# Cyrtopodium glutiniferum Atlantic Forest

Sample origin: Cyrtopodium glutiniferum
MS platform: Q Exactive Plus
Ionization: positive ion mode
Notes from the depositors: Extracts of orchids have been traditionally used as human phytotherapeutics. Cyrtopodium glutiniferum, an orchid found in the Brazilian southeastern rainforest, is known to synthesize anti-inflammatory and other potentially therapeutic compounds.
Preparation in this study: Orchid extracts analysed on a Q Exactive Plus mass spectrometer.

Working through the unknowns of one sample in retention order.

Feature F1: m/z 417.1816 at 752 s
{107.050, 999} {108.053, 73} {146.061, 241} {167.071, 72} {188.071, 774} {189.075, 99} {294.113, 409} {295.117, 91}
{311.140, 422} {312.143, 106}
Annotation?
Ion C25H25N2O4+, likely [M+H]+ of C25H24N2O4; structure open. This scan alone may not settle the call. Estimated probability 0.93.

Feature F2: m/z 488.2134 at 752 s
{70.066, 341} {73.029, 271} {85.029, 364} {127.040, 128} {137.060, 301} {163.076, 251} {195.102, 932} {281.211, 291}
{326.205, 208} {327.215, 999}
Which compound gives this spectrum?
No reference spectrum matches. No confident formula. By mass alone: 137.060 C8H9O2+, 127.040 C6H7O3+, 85.029 C4H5O2+.

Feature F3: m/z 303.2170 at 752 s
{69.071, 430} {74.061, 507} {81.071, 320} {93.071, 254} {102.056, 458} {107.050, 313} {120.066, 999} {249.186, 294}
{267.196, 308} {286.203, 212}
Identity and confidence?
Ion C16H31O5+, likely [M+H]+ of C16H30O5; structure open. Estimated probability 0.77.

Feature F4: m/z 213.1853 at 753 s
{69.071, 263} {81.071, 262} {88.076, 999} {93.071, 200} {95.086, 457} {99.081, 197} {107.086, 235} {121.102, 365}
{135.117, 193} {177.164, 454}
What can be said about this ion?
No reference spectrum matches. No confident formula. Losses from the precursor: 2 H2O to 177.164. By mass alone: 99.081 C6H11O+, 95.086 C7H11+, 81.071 C6H9+.

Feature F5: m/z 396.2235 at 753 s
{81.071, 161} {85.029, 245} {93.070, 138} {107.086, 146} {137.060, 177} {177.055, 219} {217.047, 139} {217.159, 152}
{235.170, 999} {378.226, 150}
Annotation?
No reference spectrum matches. No confident formula. By mass alone: 107.086 C8H11+, 85.029 C4H5O2+, 81.071 C6H9+.

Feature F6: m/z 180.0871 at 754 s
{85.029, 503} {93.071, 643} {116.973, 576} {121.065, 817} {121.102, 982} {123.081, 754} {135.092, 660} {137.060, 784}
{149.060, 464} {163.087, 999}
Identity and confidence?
Best ion formula, uncertain: C6H14NO5+. Another ion of the same compound would help confirm this. Some main peaks are unassigned, so the spectrum may be mixed.

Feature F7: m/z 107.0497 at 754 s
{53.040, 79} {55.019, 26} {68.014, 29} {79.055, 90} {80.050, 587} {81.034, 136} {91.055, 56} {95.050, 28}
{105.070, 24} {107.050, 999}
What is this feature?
Fragment formulas: 81.034 C5H5O+, 79.055 C6H7+, 53.040 C4H5+. Ion formula C7H7O+; adduct and structure open. Possibly formed in the source.

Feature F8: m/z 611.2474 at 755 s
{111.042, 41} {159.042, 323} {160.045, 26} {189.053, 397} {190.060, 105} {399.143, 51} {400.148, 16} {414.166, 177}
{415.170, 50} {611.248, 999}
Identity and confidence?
Fragments: 189.053 C9H10NaO3+, 159.042 C8H8NaO2+. Tentatively COc1cc(CC(CO)C(CO)Cc2cc(OC)c(O)c(OC)c2)ccc1OC(CO)C(O)c1ccc(O)c(CO)c1 or a related isomer (C31H40O11, [M+Na]+). Estimated probability 0.50.

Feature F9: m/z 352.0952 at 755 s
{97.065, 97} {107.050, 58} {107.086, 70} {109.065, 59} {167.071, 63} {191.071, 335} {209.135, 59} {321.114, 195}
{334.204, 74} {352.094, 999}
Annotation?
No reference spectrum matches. No confident formula. By mass alone: 109.065 C7H9O+, 107.086 C8H11+, 97.065 C6H9O+.

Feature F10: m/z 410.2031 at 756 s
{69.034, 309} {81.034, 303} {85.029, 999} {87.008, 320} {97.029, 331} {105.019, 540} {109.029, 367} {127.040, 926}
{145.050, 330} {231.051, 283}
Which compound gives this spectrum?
Main product ions: 127.040 C6H7O3+, 109.029 C6H5O2+, 105.019 C3H5O4+, 85.029 C4H5O2+. Ion C17H32NO10+, likely [M+NH4]+ of C17H28O10; structure open. Estimated probability 0.88.
Possible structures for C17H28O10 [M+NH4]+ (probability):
  CCCCCCCC(=O)OC1OC(COC(=O)CC(=O)O)C(O)C(O)C1O (in silico), p=0.19
  something else, p=0.81

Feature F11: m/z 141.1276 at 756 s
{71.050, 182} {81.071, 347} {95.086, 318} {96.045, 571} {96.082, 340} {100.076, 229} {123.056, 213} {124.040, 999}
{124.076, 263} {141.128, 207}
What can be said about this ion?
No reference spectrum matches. No confident formula. Losses from the precursor: C2H6O to 95.086. By mass alone: 96.082 C6H10N+, 95.086 C7H11+, 81.071 C6H9+.

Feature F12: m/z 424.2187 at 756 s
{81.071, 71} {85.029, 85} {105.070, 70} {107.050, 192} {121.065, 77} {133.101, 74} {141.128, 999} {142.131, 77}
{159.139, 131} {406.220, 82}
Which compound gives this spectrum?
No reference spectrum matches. Ranked ion formulas (unconfirmed): C18H34NO10+ 0.70. By mass alone: 159.139 C9H19O2+, 141.128 C9H17O+, 107.050 C7H7O+.

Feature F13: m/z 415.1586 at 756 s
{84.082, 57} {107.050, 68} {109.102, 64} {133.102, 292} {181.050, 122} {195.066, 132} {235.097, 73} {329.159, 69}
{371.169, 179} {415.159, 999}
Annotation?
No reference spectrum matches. No confident formula. Losses from the precursor: CO2 to 371.169, C3H2O3 to 329.159. By mass alone: 133.102 C10H13+, 109.102 C8H13+, 107.050 C7H7O+.

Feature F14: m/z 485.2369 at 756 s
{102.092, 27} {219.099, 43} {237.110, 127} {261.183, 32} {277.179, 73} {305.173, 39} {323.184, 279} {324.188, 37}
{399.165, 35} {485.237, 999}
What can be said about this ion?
Fragments: 323.184 C16H28NaO5+, 277.179 C15H26NaO3+, 237.110 C11H18NaO4+, 219.099 C11H16NaO3+. Ion C22H38NaO10+, likely [M+Na]+ of C22H38O10; structure open. Estimated probability 0.89.

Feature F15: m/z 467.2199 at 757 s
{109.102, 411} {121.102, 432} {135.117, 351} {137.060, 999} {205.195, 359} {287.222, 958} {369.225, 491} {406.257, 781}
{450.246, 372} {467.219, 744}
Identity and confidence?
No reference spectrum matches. No confident formula. By mass alone: 137.060 C8H9O2+, 121.102 C9H13+, 109.102 C8H13+.
